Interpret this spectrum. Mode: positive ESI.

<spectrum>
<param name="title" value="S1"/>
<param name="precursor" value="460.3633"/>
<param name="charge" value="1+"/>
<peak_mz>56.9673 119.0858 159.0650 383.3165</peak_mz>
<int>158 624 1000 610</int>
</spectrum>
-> Tentative composition C25H50NO6+. Retention time: 24.3 min. Collision energy 30.

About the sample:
Species: Caenorhabditis elegans
MS platform: Thermo Orbitrap ID-X Tribrid
Method: positive mode lipidomics, C18
Genotype: wild type
Medium: NGM plates with OP50, 51 mM NaCl
Material: whole worms (day 1 adults)
Time: day 1 adult
Run details: sample source: C.Elegans tissue
Project: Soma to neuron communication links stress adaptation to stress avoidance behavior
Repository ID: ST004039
